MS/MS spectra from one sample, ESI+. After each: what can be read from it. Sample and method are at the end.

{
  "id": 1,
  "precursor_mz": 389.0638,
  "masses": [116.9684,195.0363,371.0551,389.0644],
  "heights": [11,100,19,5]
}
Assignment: Possibly a dimer of the ion at 195.0363. tR 7.5 min.

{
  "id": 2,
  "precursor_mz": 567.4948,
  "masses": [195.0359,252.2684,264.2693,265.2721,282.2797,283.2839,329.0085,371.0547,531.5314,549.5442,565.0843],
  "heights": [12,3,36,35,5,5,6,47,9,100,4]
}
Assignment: The ion is C35H67O5+. Much of the strong signal is not assigned to this ion. tR 7.5 min.

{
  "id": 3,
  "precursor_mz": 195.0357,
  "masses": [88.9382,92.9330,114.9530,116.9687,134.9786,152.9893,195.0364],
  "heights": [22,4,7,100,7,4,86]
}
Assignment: Likely inorganic or metal-containing ion. (p = 0.80). tR 7.6 min.

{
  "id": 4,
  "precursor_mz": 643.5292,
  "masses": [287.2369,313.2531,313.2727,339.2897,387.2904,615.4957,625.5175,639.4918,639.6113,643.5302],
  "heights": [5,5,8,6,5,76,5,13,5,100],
  "ion": ["C20H31O+","C22H33O+","C19H37O3+","C21H39O3+","C25H39O3+","C39H67O5+ loss of C2H4","C41H69O4+ loss of H2O","","","C41H71O5+ precursor"]
}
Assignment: Tentative composition C41H71O5+. Class: Glycerolipids. A better scan would help confirm this. (p = 0.89). tR 7.6 min.

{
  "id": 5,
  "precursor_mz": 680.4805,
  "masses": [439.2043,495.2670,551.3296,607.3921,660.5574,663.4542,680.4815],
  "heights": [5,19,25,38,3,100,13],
  "ion": ["C26H32O4P+","C30H40O4P+","C34H48O4P+","C38H56O4P+ loss of C4H11N","","C42H64O4P+ loss of NH3","C42H67NO4P+ precursor"]
}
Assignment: [M+NH4]+ of C42H63O4P, probably Tris(2,4-di-tert-butylphenyl)phosphate, CC(C)(C)c1ccc(OP(=O)(Oc2ccc(C(C)(C)C)cc2C(C)(C)C)Oc2ccc(C(C)(C)C)cc2C(C)(C)C)c(C(C)(C)C)c1. Class: Organic phosphoric acids and derivatives. (p = 0.73). tR 7.6 min.
Candidates for C42H63O4P [M+NH4]+, with the chance of each: Tris(2,4-di-tert-butylphenyl)phosphate, CC(C)(C)c1ccc(OP(=O)(Oc2ccc(C(C)(C)C)cc2C(C)(C)C)Oc2ccc(C(C)(C)C)cc2C(C)(C)C)c(C(C)(C)C)c1 (0.73); tris(3,5-ditert-butylphenyl) phosphate, CC(C)(C)c1cc(OP(=O)(Oc2cc(C(C)(C)C)cc(C(C)(C)C)c2)Oc2cc(C(C)(C)C)cc(C(C)(C)C)c2)cc(C(C)(C)C)c1 (0.04); other (0.23)

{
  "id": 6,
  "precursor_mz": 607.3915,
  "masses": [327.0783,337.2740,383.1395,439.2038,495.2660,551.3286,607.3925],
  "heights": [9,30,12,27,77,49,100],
  "ion": ["C18H16O4P+","","C22H24O4P+","C26H32O4P+","C30H40O4P+","C34H48O4P+ loss of C4H8","C38H56O4P+ precursor"]
}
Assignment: Tentative composition C38H56O4P+. A better scan would help confirm this. (p = 0.77). tR 7.6 min.

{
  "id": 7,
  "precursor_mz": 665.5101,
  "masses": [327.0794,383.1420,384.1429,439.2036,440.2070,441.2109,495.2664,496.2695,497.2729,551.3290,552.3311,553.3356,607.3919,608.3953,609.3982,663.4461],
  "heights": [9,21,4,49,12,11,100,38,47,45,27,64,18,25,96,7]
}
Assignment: The ion is C41H70NaO5+. Another ion of the same compound would help confirm this. Much of the strong signal is not assigned to this ion. tR 7.6 min.

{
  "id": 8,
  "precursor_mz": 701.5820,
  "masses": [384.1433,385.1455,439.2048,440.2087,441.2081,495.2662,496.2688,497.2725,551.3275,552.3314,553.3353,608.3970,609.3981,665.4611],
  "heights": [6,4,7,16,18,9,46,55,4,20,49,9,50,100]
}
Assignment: The ion is C43H77N2O5+. Another ion of the same compound would help confirm this. Much of the strong signal is not assigned to this ion. tR 7.6 min.

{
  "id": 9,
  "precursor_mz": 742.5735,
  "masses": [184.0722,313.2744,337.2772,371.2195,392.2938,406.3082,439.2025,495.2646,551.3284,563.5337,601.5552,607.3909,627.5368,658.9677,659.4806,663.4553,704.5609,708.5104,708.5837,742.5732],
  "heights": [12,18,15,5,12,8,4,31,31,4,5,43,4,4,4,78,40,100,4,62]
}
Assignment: Tentative composition C42H81NO7P+. Much of the strong signal is not assigned to this ion. tR 7.6 min.

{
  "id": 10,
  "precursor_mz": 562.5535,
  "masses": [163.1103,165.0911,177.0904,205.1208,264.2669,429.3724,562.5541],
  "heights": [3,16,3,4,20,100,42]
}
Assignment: Tentative composition C37H72NO2+. A better scan would help confirm this. Much of the strong signal is not assigned to this ion. tR 7.6 min.

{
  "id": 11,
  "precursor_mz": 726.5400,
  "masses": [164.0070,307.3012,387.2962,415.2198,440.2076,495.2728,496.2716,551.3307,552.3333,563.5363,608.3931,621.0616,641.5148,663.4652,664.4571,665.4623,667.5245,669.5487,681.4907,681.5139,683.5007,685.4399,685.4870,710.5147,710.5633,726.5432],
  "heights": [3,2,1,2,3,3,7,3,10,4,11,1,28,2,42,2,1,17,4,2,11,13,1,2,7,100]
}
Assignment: The ion is C39H78NNaO7P+. Another ion of the same compound would help confirm this. tR 7.7 min.

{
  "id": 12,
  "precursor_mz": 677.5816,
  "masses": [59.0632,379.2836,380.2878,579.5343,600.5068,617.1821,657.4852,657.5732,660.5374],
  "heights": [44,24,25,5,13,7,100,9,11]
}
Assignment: The ion is C41H77N2O5+. Another ion of the same compound would help confirm this. tR 7.7 min.

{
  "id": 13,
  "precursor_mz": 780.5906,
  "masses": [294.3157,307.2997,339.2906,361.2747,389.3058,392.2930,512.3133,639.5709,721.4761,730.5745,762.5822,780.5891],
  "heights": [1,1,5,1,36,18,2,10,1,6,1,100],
  "ion": ["","","C21H39O3+","","C25H41O3+","","C27H47NO6P+","C43H75O3+","","C41H81NO7P+ loss of C4H2","","C45H83NO7P+ precursor"]
}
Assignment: Tentatively the lipid PE O-40:5 (C45H82NO7P, [M+H]+). (p = 0.51). tR 7.7 min.

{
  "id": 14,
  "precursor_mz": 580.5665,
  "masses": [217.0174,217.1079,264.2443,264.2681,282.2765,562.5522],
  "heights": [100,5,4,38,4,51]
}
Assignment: The ion is C37H74NO3+. tR 7.7 min.

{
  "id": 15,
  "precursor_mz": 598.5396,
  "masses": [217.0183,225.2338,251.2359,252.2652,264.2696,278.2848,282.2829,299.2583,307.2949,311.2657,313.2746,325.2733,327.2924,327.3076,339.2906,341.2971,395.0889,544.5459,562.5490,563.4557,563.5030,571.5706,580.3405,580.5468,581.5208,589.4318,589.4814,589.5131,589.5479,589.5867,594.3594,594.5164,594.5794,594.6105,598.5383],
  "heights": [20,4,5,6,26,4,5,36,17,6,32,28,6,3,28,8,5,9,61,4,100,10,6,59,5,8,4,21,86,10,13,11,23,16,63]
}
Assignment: The ion is C36H72NO5+. Much of the strong signal is not assigned to this ion. tR 7.7 min.

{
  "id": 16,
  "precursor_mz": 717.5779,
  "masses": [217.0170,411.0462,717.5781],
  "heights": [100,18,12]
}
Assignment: Tentative composition C43H77N2O6+. Another ion of the same compound would help confirm this. tR 7.8 min.

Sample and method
Sample origin: Rattus norvegicus
Preparation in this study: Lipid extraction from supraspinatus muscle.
Sample metadata: time: 0 days after surgery; health: rotator cuff tear; material: supraspinatus muscle; setting: right shoulder
Project: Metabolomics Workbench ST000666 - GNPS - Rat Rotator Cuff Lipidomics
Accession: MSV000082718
